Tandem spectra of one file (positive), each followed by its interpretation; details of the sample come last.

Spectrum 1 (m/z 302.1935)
(55.018 9) [C3H3O+] (55.055 16) [C4H7+] (58.063 100) [C3H8N+] (66.044 11) (79.054 19) [C6H7+] (81.069 38) [C6H9+] (84.079 12) [C5H10N+] (102.089 26) (128.870 11) (180.133 17)
Annotation: Likely formula C15H27NO5 ([M+H]+, ion C15H28NO5+). Observed at 0.7 min.
Ranked candidates for C15H27NO5 [M+H]+: CC1(C)CC(OC(=O)CCC(=O)O)CC(C)(C)N1CCO 0.11 | CC1(C)CC(O)CC(C)(C)N1CCOC(=O)CCC(=O)O 0.04 | other 0.85

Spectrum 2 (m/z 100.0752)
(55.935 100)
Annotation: The ion is C5H10NO+. A better scan would help confirm this. Some main peaks are unassigned, so the spectrum may be mixed. Observed at 0.8 min.

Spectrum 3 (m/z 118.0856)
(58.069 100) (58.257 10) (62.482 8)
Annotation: The ion is C5H12NO2+. A better scan would help confirm this. Some main peaks are unassigned, so the spectrum may be mixed. Observed at 0.8 min.

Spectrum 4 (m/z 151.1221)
(50.953 25) (51.021 100) [C4H3+ (loss of C5H12N2)] (51.937 4) (53.033 29) (54.031 24) (64.949 15) (67.048 48) (68.048 50) [C4H6N+ (loss of C5H9N)] (91.053 15) [C7H7+ (loss of C2H8N2)] (93.046 7) [C5H5N2+ (loss of C4H10)]
Annotation: Likely formula C9H14N2 ([M+H]+, ion C9H15N2+). Observed at 0.9 min.
Ranked candidates for C9H14N2 [M+H]+: Pheniprazine, CC(Cc1ccccc1)NN 0.43 | 1-but-3-ynyl-2-pent-1-ynylhydrazine, C#CCCNNC#CCCC 0.03 | other 0.54

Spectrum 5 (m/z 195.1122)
(51.021 9) (53.040 20) (54.034 7) [C3H4N+ (loss of C7H11NO2)] (64.020 12) (68.049 80) [C4H6N+ (loss of C6H9NO2)] (70.064 100) [C4H8N+ (loss of C6H7NO2)] (71.066 23) (80.059 14) (121.076 9) [C7H9N2+ (loss of C3H6O2)] (135.085 9)
Annotation: Tentatively O=C1C2CCCN2C(=O)C2CCCN12 or a related isomer (C10H14N2O2, [M+H]+). A better scan would help confirm this. Observed at 0.9 min.
Ranked candidates for C10H14N2O2 [M+H]+: O=C1C2CCCN2C(=O)C2CCCN12 0.57 | C=CCC1NC(=O)C2CCCN2C1=O 0.04 | other 0.39

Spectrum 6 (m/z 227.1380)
(53.038 18) [C4H5+ (loss of C7H14N2O3)] (56.047 18) (57.055 30) (58.065 68) [C3H8N+ (loss of C8H11NO3)] (65.024 21) [CH5O3+ (loss of C10H14N2)] (65.037 38) [C5H5+ (loss of C6H14N2O3)] (68.049 100) [C4H6N+ (loss of C7H13NO3)] (72.044 16) [C3H6NO+ (loss of C8H13NO2)] (79.056 16) (91.050 16) [C2H7N2O2+ (loss of C9H12O)]
Annotation: Best ion formula, uncertain: C11H19N2O3+. Observed at 1.0 min.

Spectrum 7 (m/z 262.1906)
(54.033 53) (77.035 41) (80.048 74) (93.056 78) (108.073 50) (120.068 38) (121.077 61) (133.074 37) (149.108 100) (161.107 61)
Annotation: Tentative formulas, best first: C15H24N3O+ (54% of fragment height). By mass alone: 54.033 C3H4N+. Observed at 1.0 min.

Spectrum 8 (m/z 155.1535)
(53.039 34) [C4H5+ (loss of C5H14N2)] (54.039 29) (55.054 100) [C4H7+ (loss of C5H12N2)] (56.939 47) (58.052 53) (77.034 13) (87.902 6) (115.055 25)
Annotation: Likely formula C9H18N2 ([M+H]+, ion C9H19N2+). Observed at 1.0 min.
Ranked candidates for C9H18N2 [M+H]+: 2-[5-(aziridin-2-yl)pentyl]aziridine, C(CCC1CN1)CCC1CN1 0.10 | other 0.90

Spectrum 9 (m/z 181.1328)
(53.039 10) [C4H5+ (loss of C6H12N2O)] (67.050 18) (68.048 100) [C4H6N+ (loss of C6H11NO)] (69.049 14) (79.044 5) (82.068 10) (83.033 17) (106.064 18) [C7H8N+ (loss of C3H9NO)] (153.948 20)
Annotation: Likely formula C10H16N2O ([M+H]+, ion C10H17N2O+). Observed at 1.0 min.
Ranked candidates for C10H16N2O [M+H]+: C#CCN1CC(C)C(=NO)CC1C 0.04 | N-cyclobutyloxy-1-azabicyclo[2.2.1]heptan-3-imine, C1CC(ON=C2CN3CCC2C3)C1 0.03 | N#CCC(O)CCN1C=CCCC1 (in silico) 0.03 | other 0.90

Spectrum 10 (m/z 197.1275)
(53.037 23) [C4H5+ (loss of C6H12N2O2)] (55.042 19) (57.019 22) (68.049 22) [C4H6N+ (loss of C6H11NO2)] (70.065 100) [C4H8N+ (loss of C6H9NO2)] (71.067 16) (72.080 14) [C4H10N+ (loss of C6H7NO2)] (77.037 19) [C6H5+ (loss of C4H12N2O2)] (80.053 18) (115.056 23)
Annotation: Likely formula C10H16N2O2 ([M+H]+, ion C10H17N2O2+). Observed at 1.0 min.

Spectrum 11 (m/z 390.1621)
(57.070 60) [C4H9+] (68.047 78) [C2H7NNa+] (70.066 22) [C4H8N+] (80.049 100) [C5H6N+] (157.007 20) (163.034 21) [C4H7N2O5+] (208.997 16) (223.109 24)
Annotation: Best ion formula, uncertain: C17H25N3NaO6+. This ion alone may not settle the call. Observed at 1.1 min.

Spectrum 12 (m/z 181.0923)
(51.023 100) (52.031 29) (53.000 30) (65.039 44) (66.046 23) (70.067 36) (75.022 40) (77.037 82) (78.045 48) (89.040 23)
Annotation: Unknown. Observed at 1.1 min.

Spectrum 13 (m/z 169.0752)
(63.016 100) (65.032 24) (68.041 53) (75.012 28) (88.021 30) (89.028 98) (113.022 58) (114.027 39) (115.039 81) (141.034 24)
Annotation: The ion is C11H9N2+. A better scan would help confirm this. Some main peaks are unassigned, so the spectrum may be mixed. Observed at 1.1 min.

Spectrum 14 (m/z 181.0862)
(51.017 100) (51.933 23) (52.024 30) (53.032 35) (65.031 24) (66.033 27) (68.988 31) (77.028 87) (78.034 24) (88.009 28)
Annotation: Best ion formula, uncertain: C10H13O3+. A better scan would help confirm this. Some main peaks are unassigned, so the spectrum may be mixed. Observed at 1.1 min.

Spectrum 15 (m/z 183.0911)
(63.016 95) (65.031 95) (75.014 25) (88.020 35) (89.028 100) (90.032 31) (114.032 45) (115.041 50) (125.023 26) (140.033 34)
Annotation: Best ion formula, uncertain: C12H11N2+. A better scan would help confirm this. Some main peaks are unassigned, so the spectrum may be mixed. Observed at 1.2 min.

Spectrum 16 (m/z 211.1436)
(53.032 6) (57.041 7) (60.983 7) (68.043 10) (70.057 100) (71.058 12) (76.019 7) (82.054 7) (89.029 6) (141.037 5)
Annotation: Best ion formula, uncertain: C11H19N2O2+. A better scan would help confirm this. Some main peaks are unassigned, so the spectrum may be mixed. Observed at 1.2 min.

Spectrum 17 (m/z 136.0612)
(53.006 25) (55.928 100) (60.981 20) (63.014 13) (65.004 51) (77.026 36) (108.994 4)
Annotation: The ion is C5H6N5+. Some main peaks are unassigned, so the spectrum may be mixed. Observed at 1.2 min.

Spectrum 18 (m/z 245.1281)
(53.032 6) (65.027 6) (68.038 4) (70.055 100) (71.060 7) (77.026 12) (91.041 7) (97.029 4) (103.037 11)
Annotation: Best ion formula, uncertain: C14H17N2O2+. A better scan would help confirm this. Some main peaks are unassigned, so the spectrum may be mixed. Observed at 1.3 min.

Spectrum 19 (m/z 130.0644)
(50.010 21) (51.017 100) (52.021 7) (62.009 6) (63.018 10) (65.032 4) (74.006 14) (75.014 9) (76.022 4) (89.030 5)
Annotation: Best ion formula, uncertain: C9H8N+. Some main peaks are unassigned, so the spectrum may be mixed. Observed at 1.3 min.

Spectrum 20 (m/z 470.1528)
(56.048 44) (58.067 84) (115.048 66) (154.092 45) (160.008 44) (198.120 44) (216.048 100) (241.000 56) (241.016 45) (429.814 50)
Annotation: By mass alone: 115.048 C4H7N2O2+, 56.048 C3H6N+. Observed at 1.3 min.

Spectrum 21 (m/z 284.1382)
(51.024 10) [C4H3+] (56.057 7) (70.066 22) [C4H8N+] (77.038 96) [C6H5+] (103.053 100) [C8H7+ (loss of C8H11N3O2)] (104.055 12) (115.054 15) [C9H7+ (loss of C7H11N3O2)] (117.057 12) (130.063 57) (131.068 14)
Annotation: Likely cyclo(L-Trp-L-Pro), O=C1NC(Cc2c[nH]c3ccccc23)C(=O)N2CCCC12 or a close isomer (C16H17N3O2, [M+H]+). Observed at 1.4 min.
Ranked candidates for C16H17N3O2 [M+H]+: cyclo(L-Trp-L-Pro), O=C1NC(Cc2c[nH]c3ccccc23)C(=O)N2CCCC12 0.81 | other 0.19

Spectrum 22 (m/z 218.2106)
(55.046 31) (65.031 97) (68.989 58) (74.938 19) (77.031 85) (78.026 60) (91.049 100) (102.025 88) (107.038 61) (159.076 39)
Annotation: Best ion formula, uncertain: C12H28NO2+. A better scan would help confirm this. Some main peaks are unassigned, so the spectrum may be mixed. Observed at 1.4 min.

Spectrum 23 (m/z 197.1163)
(51.023 100) [C4H3+ (loss of C7H14O3)] (52.028 16) (65.036 78) (77.039 89) [C6H5+ (loss of C5H12O3)] (78.039 36) (79.054 54) [C6H7+ (loss of C5H10O3)] (91.053 47) [C7H7+ (loss of C4H10O3)] (115.053 20) [C9H7+ (loss of C2H10O3)] (145.057 29) (167.064 17)
Annotation: Likely formula C11H16O3 ([M+H]+, ion C11H17O3+). Observed at 1.4 min.

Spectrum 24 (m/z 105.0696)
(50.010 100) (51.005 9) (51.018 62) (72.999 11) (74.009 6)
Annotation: The ion is C8H9+. Some main peaks are unassigned, so the spectrum may be mixed. Observed at 1.5 min.

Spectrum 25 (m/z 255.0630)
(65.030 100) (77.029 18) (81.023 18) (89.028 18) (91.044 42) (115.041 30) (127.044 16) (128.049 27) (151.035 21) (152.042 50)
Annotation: Best ion formula, uncertain: C15H11O4+. A better scan would help confirm this. Some main peaks are unassigned, so the spectrum may be mixed. Observed at 1.5 min.

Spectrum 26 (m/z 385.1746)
(69.031 40) (105.068 100) [C8H9+] (118.083 31) (130.066 9) [C9H8N+] (133.048 51) [C5H9O4+] (169.075 20) [C11H9N2+] (342.148 33)
Annotation: Best ion formula, uncertain: C21H25N2O5+. Observed at 1.5 min.

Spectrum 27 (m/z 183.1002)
(51.022 88) [C4H3+ (loss of C6H12O3)] (52.024 17) (53.002 21) [C3HO+ (loss of C7H14O2)] (54.945 12) (61.007 11) (63.022 28) [C5H3+ (loss of C5H12O3)] (65.038 13) [C5H5+ (loss of C5H10O3)] (77.037 100) [C6H5+ (loss of C4H10O3)] (79.052 12) (96.909 10)
Annotation: Best ion formula, uncertain: C10H15O3+. Observed at 1.6 min.

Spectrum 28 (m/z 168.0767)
(51.023 100) [C4H3+ (loss of C3H7N3O2)] (53.001 73) [C3HO+ (loss of C4H9N3O)] (56.012 5) [C2H2NO+ (loss of C5H8N2O)] (63.022 64) [C5H3+ (loss of C2H7N3O2)] (64.032 28) (65.037 19) [C5H5+ (loss of C2H5N3O2)] (77.038 17) [C6H5+ (loss of CH5N3O2)] (82.041 6) (89.037 17) (154.065 11)
Annotation: Best ion formula, uncertain: C7H10N3O2+. A better scan would help confirm this. Observed at 1.6 min.
Ranked candidates for C7H9N3O2 [M+H]+: (4-methyl-3-nitrophenyl)hydrazine, Cc1ccc(NN)cc1[N+](=O)[O-] 0.04 | N-amino-N-benzylnitramide, NN(Cc1ccccc1)[N+](=O)[O-] 0.03 | prop-2-ynyl 2-azidobutanoate, C#CCOC(=O)C(CC)N=[N+]=[N-] 0.03 | other 0.90

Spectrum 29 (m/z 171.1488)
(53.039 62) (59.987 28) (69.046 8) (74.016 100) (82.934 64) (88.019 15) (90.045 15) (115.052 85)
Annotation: The ion is C9H19N2O+. A better scan would help confirm this. Observed at 1.6 min.

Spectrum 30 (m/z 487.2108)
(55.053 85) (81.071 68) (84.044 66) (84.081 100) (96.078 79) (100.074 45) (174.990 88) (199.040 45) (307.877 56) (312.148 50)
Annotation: By mass alone: 84.081 C5H10N+, 81.071 C6H9+, 55.053 C4H7+. Commonly read as 84.081 (lysine or pipecolate immonium), though other structures fit. Observed at 1.7 min.

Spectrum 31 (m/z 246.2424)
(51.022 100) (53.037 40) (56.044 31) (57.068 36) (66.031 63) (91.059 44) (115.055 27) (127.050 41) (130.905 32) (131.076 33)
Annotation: Best ion formula, uncertain: C14H32NO2+. A better scan would help confirm this. Some main peaks are unassigned, so the spectrum may be mixed. Observed at 1.7 min.

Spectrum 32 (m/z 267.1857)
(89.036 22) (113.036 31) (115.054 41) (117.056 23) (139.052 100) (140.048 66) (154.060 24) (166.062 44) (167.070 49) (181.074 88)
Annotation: Likely calcium adduct ion: CaC14H29NO+. Observed at 1.7 min.

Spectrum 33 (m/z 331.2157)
(115.054 20) [C9H7+] (144.080 22) [C10H10N+ (loss of C13H17N)] (156.078 21) (157.086 21) (158.096 100) [C11H12N+ (loss of C12H15N)] (171.102 54) (258.127 22) [C19H16N+ (loss of C4H11N)] (285.134 47) (299.152 62) (300.156 28)
Annotation: [M]+ of C23H27N2; best candidate, uncertain: CN1C(=CC2=[N+](C)c3ccccc3C2(C)C)C(C)(C)c2ccccc21. Observed at 1.8 min.
Ranked candidates for C23H27N2 [M]+: CN1C(=CC2=[N+](C)c3ccccc3C2(C)C)C(C)(C)c2ccccc21 0.59 | other 0.41

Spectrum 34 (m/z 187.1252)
(50.014 23) (51.019 23) (53.039 14) [C4H5+ (loss of C5H14N2S)] (55.054 41) [C4H7+ (loss of C5H12N2S)] (71.988 97) (72.999 100) (77.041 47) [C3H9S+ (loss of C6H10N2)] (88.019 22) (91.052 23) (93.056 25)
Annotation: Likely formula C9H18N2S ([M+H]+, ion C9H19N2S+). Observed at 1.8 min.

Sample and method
Species: Antarctic bacteria
Acquired on: Agilent QTOF
Medium: CGA
Project: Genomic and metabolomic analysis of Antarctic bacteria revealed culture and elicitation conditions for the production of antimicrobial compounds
